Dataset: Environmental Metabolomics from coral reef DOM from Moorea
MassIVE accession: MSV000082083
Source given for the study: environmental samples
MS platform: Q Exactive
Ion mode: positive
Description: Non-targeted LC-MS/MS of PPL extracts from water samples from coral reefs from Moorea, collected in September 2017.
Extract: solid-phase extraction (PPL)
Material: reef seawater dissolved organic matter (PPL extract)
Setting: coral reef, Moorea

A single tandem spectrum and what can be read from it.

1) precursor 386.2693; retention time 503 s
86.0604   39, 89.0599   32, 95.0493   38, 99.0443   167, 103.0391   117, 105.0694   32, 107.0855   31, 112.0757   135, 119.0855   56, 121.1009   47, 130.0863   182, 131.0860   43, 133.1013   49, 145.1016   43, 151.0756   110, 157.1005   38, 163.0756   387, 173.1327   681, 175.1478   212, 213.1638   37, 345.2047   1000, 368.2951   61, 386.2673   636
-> Best ion formula, uncertain: C24H36NO3+.
Structure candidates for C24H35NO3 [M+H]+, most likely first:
0.09 CC(C#N)C1C2(CC3C4CC=C5CC(O)CCC5(C)C4CCC31C)OCCO2
0.08 CC12CCC3C(CC=C4CC(O)CCC43C)C1CC(=CN1CCOCC1)C2=O
0.06 Ovatine, C=C1C2CCC3C(CCC4C5(C)CCCC43C3OCCN3C5)(C2)C1OC(C)=O
0.04 CC1=CC2C=C(C)C(C)C3C(CC(C)C)NC(=O)C23C(=O)C=CC(O)CCC1
0.73 none of these
Fragment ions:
m/z 99.0443 C5H7O2+
m/z 103.0391 C4H7O3+
m/z 112.0757 C6H10NO+
m/z 119.0855 C9H11+
m/z 121.1009 C9H13+
m/z 130.0863 C6H12NO2+
m/z 131.0860 C10H11+
m/z 145.1016 C11H13+
m/z 151.0756 C9H11O2+
m/z 163.0756 C10H11O2+
m/z 173.1327 C13H17+
m/z 175.1478 C13H19+
m/z 386.2673 C24H36NO3+ (precursor)
